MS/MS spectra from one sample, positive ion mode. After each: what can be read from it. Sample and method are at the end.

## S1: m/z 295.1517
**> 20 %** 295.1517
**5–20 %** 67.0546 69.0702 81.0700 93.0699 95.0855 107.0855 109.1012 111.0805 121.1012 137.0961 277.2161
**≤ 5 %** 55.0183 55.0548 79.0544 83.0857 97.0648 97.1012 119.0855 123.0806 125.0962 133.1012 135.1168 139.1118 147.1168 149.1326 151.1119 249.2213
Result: Ion formula probably C14H24NaO5+. It comes off at 308 s.
Fragment ions: 55.0183 C3H3O+ | 55.0548 C4H7+ | 67.0546 C5H7+ | 69.0702 C5H9+ | 79.0544 C6H7+ | 81.0700 C6H9+ | 83.0857 C6H11+ | 93.0699 C7H9+ | 95.0855 C7H11+ | 97.0648 C6H9O+ | 97.1012 C7H13+ | 107.0855 C8H11+ | 109.1012 C8H13+ | 111.0805 C7H11O+ | 119.0855 C9H11+ | 123.0806 C8H11O+ | 125.0962 C8H13O+ | 137.0961 C9H13O+ | 139.1118 C9H15O+ | 149.1326 C11H17+ | 151.1119 C10H15O+ | 295.1517 C14H24NaO5+ (precursor)

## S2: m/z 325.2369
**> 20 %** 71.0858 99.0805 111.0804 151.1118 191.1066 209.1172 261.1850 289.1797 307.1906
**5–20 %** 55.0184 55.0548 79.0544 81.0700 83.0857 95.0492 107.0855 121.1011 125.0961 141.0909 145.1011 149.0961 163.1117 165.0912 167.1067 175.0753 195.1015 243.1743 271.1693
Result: Ion formula probably C19H33O4+. It comes off at 308 s.
Fragment ions: 55.0184 C3H3O+ | 55.0548 C4H7+ | 71.0858 C5H11+ | 79.0544 C6H7+ | 81.0700 C6H9+ | 83.0857 C6H11+ | 95.0492 C6H7O+ | 99.0805 C6H11O+ | 107.0855 C8H11+ | 111.0804 C7H11O+ | 125.0961 C8H13O+ | 141.0909 C8H13O2+ | 149.0961 C10H13O+ | 151.1118 C10H15O+ | 163.1117 C11H15O+ | 165.0912 C10H13O2+ | 167.1067 C10H15O2+ | 175.0753 C11H11O2+ | 195.1015 C11H15O3+ | 209.1172 C12H17O3+ | 243.1743 C17H23O+ (loss of C2H10O3) | 261.1850 C17H25O2+ (loss of C2H8O2)

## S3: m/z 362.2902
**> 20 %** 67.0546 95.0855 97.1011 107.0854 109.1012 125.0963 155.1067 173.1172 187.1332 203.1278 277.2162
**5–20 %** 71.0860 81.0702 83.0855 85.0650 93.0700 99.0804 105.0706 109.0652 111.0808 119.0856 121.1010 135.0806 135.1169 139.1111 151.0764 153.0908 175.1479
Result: Likely the lipid FA 19:1;O3 (C19H36O5, [M+NH4]+). It comes off at 309 s.
Fragment ions: 67.0546 C5H7+ | 71.0860 C5H11+ | 81.0702 C6H9+ | 83.0855 C6H11+ | 85.0650 C5H9O+ | 93.0700 C7H9+ | 95.0855 C7H11+ | 97.1011 C7H13+ | 99.0804 C6H11O+ | 105.0706 C8H9+ | 107.0854 C8H11+ | 109.0652 C7H9O+ | 109.1012 C8H13+ | 111.0808 C7H11O+ | 119.0856 C9H11+ | 125.0963 C8H13O+ | 135.0806 C9H11O+ | 139.1111 C9H15O+ | 151.0764 C9H11O2+ | 153.0908 C9H13O2+ | 155.1067 C9H15O2+ | 173.1172 C9H17O3+ | 175.1479 C13H19+ | 187.1332 C10H19O3+ | 203.1278 C10H19O4+ | 277.2162 C18H29O2+ (loss of CH11NO3)

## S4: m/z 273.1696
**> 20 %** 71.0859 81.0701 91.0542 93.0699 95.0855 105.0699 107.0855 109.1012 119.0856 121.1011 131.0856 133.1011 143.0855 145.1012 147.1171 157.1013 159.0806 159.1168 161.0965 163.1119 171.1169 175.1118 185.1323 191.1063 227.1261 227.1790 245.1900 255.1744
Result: Ion formula probably C14H25O5+. It comes off at 310 s.
Fragment ions: 71.0859 C5H11+ | 81.0701 C6H9+ | 91.0542 C7H7+ | 93.0699 C7H9+ | 95.0855 C7H11+ | 105.0699 C8H9+ | 107.0855 C8H11+ | 109.1012 C8H13+ | 119.0856 C9H11+ | 143.0855 C11H11+ | 157.1013 C12H13+ | 159.0806 C11H11O+ | 161.0965 C11H13O+ | 163.1119 C11H15O+ | 171.1169 C13H15+ | 175.1118 C12H15O+ (loss of C2H10O4) | 191.1063 C12H15O2+ (loss of C2H10O3)

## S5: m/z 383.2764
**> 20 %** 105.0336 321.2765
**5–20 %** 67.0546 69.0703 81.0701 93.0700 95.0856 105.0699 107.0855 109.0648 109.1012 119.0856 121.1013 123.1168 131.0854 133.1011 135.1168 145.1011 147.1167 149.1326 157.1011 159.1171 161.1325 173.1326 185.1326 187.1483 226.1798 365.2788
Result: By mass alone: 173.1326 C13H17+, 161.1325 C12H17+, 157.1011 C12H13+, 149.1326 C11H17+, 123.1168 C9H15+, 119.0856 C9H11+, 109.1012 C8H13+, 109.0648 C7H9O+, 107.0855 C8H11+, 105.0699 C8H9+, 95.0856 C7H11+, 93.0700 C7H9+, 81.0701 C6H9+, 69.0703 C5H9+, 67.0546 C5H7+. It comes off at 314 s.

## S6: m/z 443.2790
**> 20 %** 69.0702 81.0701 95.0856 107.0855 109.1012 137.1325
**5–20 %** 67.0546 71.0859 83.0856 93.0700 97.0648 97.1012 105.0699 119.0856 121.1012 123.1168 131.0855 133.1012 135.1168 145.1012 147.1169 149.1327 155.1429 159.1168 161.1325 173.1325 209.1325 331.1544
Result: Ion formula probably C25H40NaO5+. It comes off at 318 s.
Fragment ions: 67.0546 C5H7+ | 69.0702 C5H9+ | 71.0859 C5H11+ | 81.0701 C6H9+ | 83.0856 C6H11+ | 93.0700 C7H9+ | 95.0856 C7H11+ | 97.0648 C6H9O+ | 97.1012 C7H13+ | 105.0699 C8H9+ | 107.0855 C8H11+ | 109.1012 C8H13+ | 119.0856 C9H11+ | 123.1168 C9H15+ | 137.1325 C10H17+ | 149.1327 C11H17+ | 155.1429 C10H19O+ | 161.1325 C12H17+ | 173.1325 C13H17+ | 209.1325 C16H17+

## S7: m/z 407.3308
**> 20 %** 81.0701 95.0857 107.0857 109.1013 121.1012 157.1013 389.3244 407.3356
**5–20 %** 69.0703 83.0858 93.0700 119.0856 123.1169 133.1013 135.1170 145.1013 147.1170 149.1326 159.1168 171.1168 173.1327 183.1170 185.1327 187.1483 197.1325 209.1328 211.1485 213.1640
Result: Formula candidates: C29H43O+ 0.87. Under C29H43O+: peaks explained: 213.1640 C16H21+, 211.1485 C16H19+, 209.1328 C16H17+, 197.1325 C15H17+, 187.1483 C14H19+, 185.1327 C14H17+, 183.1170 C14H15+, 173.1327 C13H17+, 171.1168 C13H15+, 157.1013 C12H13+, 149.1326 C11H17+, 123.1169 C9H15+, 119.0856 C9H11+, 109.1013 C8H13+, 107.0857 C8H11+, 95.0857 C7H11+, 93.0700 C7H9+, 83.0858 C6H11+, 81.0701 C6H9+, 69.0703 C5H9+. It comes off at 321 s.

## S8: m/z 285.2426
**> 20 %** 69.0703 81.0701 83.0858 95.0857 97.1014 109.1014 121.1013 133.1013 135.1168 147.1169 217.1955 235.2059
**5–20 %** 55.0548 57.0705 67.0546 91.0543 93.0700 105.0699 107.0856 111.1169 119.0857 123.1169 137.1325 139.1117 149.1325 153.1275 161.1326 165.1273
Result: Ion formula C17H33O3+; adduct and structure open. It comes off at 323 s.
Fragment ions: 55.0548 C4H7+ | 57.0705 C4H9+ | 67.0546 C5H7+ | 69.0703 C5H9+ | 81.0701 C6H9+ | 83.0858 C6H11+ | 91.0543 C7H7+ | 93.0700 C7H9+ | 95.0857 C7H11+ | 97.1014 C7H13+ | 105.0699 C8H9+ | 107.0856 C8H11+ | 109.1014 C8H13+ | 111.1169 C8H15+ | 119.0857 C9H11+ | 123.1169 C9H15+ | 137.1325 C10H17+ | 139.1117 C9H15O+ | 149.1325 C11H17+ | 153.1275 C10H17O+ | 217.1955 C16H25+ (loss of CH8O3) | 235.2059 C16H27O+ (loss of CH6O2)

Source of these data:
Source given for the study: environmental samples
MS platform: Q Exactive
Run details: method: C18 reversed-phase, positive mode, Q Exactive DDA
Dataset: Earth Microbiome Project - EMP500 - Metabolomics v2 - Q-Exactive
